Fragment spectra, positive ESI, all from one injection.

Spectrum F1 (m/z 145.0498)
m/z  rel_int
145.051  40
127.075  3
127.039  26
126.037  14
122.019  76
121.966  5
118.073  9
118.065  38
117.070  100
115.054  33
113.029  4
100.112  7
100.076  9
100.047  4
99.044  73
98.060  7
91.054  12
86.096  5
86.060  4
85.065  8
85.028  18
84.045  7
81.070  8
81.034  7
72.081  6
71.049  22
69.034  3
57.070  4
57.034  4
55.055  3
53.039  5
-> Composition C6H9O4+; not identified further. Retention time: 1.1 min.

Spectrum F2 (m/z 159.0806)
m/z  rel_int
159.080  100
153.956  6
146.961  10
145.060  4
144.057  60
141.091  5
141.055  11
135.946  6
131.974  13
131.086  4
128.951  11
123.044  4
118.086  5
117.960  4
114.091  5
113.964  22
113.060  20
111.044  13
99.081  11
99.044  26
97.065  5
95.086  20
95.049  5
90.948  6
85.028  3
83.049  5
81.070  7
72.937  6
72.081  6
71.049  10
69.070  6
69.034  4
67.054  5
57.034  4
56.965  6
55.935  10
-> Ion C11H11O+, likely [M+H]+ of C11H10O; structure open. Retention time: 1.1 min.

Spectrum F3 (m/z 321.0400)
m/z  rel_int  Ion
304.115  4
303.158  8
302.099  7
285.148  7
285.020  62  C12H11Cl2N2O2+ loss of 2 H2O
279.043  10  C11H15Cl2NO3+•
274.038  4
273.019  100  C11H11Cl2N2O2+ loss of CH4O2
270.028  12
258.007  4
257.081  12
256.028  6
255.990  9
255.008  13  C11H9Cl2N2O+ loss of CH6O3
252.018  11  C9H12Cl2NO3+ loss of C3H3NO
226.039  16
219.032  11  C11H8ClN2O+
208.029  9  C8H12Cl2NO+
206.037  11  C11H9ClNO+
183.100  4
181.122  5
176.071  10  C10H10NO2+
175.087  8  C10H11N2O+
173.071  6  C10H9N2O+
163.111  7  C11H15O+
163.087  11  C9H11N2O+
162.079  6
158.060  16  C10H8NO+
151.073  8
146.060  11  C9H8NO+
145.101  4  C11H13+
130.065  7  C9H8N+
123.044  5  C7H7O2+
118.065  8  C8H8N+
95.049  7  C6H7O+
69.070  4
-> [M+H]+ of C12H14Cl2N2O4; a weak lead is NC(=O)c1ccc(C(O)C(CO)NC(=O)C(Cl)Cl)cc1 or something close to it. Retention time: 1.1 min.
Ranked candidates for C12H14Cl2N2O4 [M+H]+: NC(=O)c1ccc(C(O)C(CO)NC(=O)C(Cl)Cl)cc1, p=36% | O=CNc1ccc(C(O)C(CO)NC(=O)C(Cl)Cl)cc1 (in silico), p=3% | something else, p=61%

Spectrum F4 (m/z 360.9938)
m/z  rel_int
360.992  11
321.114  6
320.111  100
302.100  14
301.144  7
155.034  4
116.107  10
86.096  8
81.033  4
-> By mass alone: 116.107 C6H14NO+, 86.096 C5H12N+. Retention time: 1.1 min.

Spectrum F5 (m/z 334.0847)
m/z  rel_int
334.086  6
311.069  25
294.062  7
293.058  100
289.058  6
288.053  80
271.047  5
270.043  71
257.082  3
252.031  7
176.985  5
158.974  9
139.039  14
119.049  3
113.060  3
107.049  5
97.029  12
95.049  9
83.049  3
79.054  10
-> By mass alone: 139.039 C7H7O3+, 97.029 C5H5O2+, 95.049 C6H7O+, 79.054 C6H7+. Retention time: 1.2 min.

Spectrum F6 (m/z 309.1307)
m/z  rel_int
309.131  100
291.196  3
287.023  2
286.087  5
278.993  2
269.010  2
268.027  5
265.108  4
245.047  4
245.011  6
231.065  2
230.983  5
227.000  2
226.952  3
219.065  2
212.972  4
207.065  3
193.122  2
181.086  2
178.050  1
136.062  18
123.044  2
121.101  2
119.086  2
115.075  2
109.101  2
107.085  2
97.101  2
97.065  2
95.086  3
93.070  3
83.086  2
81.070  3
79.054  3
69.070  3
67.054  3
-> Tentative composition C14H22NaO6+. This scan alone may not settle the call. Retention time: 1.2 min.

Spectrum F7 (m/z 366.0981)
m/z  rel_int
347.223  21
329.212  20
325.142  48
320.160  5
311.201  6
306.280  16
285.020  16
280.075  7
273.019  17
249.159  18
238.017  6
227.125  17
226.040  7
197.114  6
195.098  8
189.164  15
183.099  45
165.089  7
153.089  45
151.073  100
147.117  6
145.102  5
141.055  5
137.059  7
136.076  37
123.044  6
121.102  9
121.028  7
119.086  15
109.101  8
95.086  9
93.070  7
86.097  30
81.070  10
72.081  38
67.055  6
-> By mass alone: 147.117 C11H15+, 141.055 C7H9O3+, 136.076 C8H10NO+, 123.044 C7H7O2+, 121.102 C9H13+, 119.086 C9H11+, 109.101 C8H13+, 95.086 C7H11+, 93.070 C7H9+, 86.097 C5H12N+, 81.070 C6H9+, 72.081 C4H10N+, 67.055 C5H7+. Commonly read as 136.076 (tyrosine immonium), 86.097 (leucine or isoleucine immonium), though other structures fit. Retention time: 1.2 min.

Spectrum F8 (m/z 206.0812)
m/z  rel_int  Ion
206.081  100  precursor
192.066  2  C10H10NO3+ loss of CH2
189.089  1
189.066  1
188.092  1
188.071  3  C11H10NO2+ loss of H2O
188.034  9
187.075  1
177.089  1
174.055  1  C10H8NO2+ loss of CH4O
171.080  1
170.081  4
165.091  2
163.063  2  C9H9NO2+•
161.096  2
161.060  1  C10H9O2+ loss of CH3NO
160.075  1  C10H10NO+ loss of CH2O2
159.081  1
147.117  1
147.080  2  C10H11O+ loss of CHNO2
147.044  1  C9H7O2+ loss of C2H5NO
146.060  2  C9H8NO+ loss of C2H4O2
145.065  1  C10H9O+ loss of CH3NO2
135.044  3  C8H7O2+ loss of C3H5NO
133.065  1  C9H9O+ loss of C2H3NO2
132.081  1  C9H10N+ loss of C2H2O3
121.065  1  C8H9O+ loss of C3H3NO2
120.081  2  C8H10N+ loss of C3H2O3
119.086  1  C9H11+ loss of C2HNO3
105.070  1  C8H9+
97.065  1  C6H9O+
97.028  1  C5H5O2+
95.086  1
93.070  1  C7H9+
91.054  1  C7H7+
81.070  1  C6H9+
-> Composition C11H12NO3+; not identified further. Retention time: 1.2 min.

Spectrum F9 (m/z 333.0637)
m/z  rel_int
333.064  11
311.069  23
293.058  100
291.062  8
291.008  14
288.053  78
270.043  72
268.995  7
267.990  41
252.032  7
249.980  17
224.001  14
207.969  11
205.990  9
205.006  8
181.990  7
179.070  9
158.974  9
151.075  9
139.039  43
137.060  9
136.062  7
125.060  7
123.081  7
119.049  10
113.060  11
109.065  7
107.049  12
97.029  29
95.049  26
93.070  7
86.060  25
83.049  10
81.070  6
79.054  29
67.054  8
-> By mass alone: 139.039 C7H7O3+, 137.060 C8H9O2+, 125.060 C7H9O2+, 123.081 C8H11O+, 113.060 C6H9O2+, 109.065 C7H9O+, 107.049 C7H7O+, 97.029 C5H5O2+, 95.049 C6H7O+, 93.070 C7H9+, 86.060 C4H8NO+, 83.049 C5H7O+, 81.070 C6H9+, 79.054 C6H7+, 67.054 C5H7+. Retention time: 1.2 min.

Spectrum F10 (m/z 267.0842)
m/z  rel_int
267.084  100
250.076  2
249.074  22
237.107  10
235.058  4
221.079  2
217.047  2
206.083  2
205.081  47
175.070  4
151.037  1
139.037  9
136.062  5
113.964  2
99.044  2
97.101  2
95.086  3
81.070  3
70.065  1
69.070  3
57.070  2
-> Ion C11H16NaO6+, likely [M+Na]+ of C11H16O6; structure open. Retention time: 1.2 min.

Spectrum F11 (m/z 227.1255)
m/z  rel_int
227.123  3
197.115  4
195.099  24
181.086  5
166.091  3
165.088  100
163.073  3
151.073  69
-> Tentative formulas, best first: C10H20NaO4+ 0.19. Precursor loses CH4O to 195.099. Retention time: 1.2 min.

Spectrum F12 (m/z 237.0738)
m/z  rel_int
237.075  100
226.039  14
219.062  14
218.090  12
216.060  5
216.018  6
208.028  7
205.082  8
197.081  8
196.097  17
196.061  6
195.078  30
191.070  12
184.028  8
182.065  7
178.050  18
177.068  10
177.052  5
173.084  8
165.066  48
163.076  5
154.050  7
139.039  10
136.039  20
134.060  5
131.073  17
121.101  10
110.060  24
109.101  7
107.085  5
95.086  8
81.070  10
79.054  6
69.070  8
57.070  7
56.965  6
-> Tentative composition C10H14NaO5+. This scan alone may not settle the call. Much of the strong signal is not assigned to this ion. Retention time: 1.2 min.

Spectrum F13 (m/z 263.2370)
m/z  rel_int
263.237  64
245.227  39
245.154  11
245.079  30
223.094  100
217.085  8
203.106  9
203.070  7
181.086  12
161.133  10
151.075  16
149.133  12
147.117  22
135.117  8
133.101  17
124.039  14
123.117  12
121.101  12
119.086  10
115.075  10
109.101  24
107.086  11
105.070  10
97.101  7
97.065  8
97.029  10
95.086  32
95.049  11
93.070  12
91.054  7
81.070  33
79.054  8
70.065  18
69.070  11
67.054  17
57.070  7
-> Precursor loses H2O to 245.227. By mass alone: 161.133 C12H17+, 149.133 C11H17+, 147.117 C11H15+, 135.117 C10H15+, 133.101 C10H13+, 123.117 C9H15+, 121.101 C9H13+, 119.086 C9H11+, 109.101 C8H13+, 107.086 C8H11+, 105.070 C8H9+, 97.101 C7H13+, 97.065 C6H9O+, 95.086 C7H11+, 95.049 C6H7O+, 93.070 C7H9+, 91.054 C7H7+, 81.070 C6H9+, 79.054 C6H7+, 69.070 C5H9+, 67.054 C5H7+, 57.070 C4H9+. Retention time: 1.2 min.

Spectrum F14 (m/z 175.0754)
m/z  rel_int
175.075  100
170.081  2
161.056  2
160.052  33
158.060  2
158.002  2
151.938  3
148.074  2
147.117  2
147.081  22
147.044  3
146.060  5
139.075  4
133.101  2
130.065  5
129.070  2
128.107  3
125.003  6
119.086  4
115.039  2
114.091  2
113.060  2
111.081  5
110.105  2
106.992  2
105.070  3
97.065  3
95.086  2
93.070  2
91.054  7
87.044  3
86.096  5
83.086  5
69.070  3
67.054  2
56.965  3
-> Precursor loses CO to 147.081. By mass alone: 130.065 C9H8N+, 129.070 C10H9+, 128.107 C7H14NO+, 119.086 C9H11+, 114.091 C6H12NO+, 111.081 C7H11O+, 105.070 C8H9+, 97.065 C6H9O+, 95.086 C7H11+, 93.070 C7H9+, 91.054 C7H7+, 86.096 C5H12N+, 69.070 C5H9+, 67.054 C5H7+. Commonly read as 130.065 (indole methylene), 91.054 (benzyl or tropylium), 86.096 (leucine or isoleucine immonium), though other structures fit. Retention time: 1.2 min.

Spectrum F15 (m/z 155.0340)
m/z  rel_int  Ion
155.034  13  precursor
140.034  4
137.060  5
137.023  23  C7H5O3+ loss of H2O
136.039  9
131.974  12
127.039  16  C6H7O3+ loss of CO
113.964  25
110.032  5
109.101  4
109.065  5
109.029  100  C6H5O2+ loss of CH2O2
95.049  10
81.070  4
81.034  45  C5H5O+ loss of C2H2O3
72.937  11
71.013  5  C3H3O2+ loss of C4H4O2
67.054  8  C5H7+ loss of C2O4
53.039  7  C4H5+
-> Ion C7H7O4+, likely [M+H]+ of C7H6O4; structure open. Retention time: 1.2 min.

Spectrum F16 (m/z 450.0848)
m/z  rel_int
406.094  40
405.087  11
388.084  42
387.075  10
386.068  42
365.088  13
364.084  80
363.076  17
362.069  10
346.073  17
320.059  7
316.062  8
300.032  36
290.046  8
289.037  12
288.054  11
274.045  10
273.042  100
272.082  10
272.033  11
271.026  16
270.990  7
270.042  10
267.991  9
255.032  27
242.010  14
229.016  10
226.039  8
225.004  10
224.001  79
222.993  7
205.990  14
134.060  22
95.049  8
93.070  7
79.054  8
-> Precursor loses CH2O2 + H2O to 386.068, C3H2O3 to 364.084. By mass alone: 95.049 C6H7O+, 93.070 C7H9+, 79.054 C6H7+. Retention time: 1.2 min.

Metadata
MS platform: Q Exactive
Preparation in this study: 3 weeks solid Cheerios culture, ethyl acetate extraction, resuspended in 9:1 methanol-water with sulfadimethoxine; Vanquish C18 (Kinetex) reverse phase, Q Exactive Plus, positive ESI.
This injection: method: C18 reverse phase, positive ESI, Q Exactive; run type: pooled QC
Data set: Chemical and Genetic Fungal Diversity
Keywords: LCMS, ALTERNARIA
Accession: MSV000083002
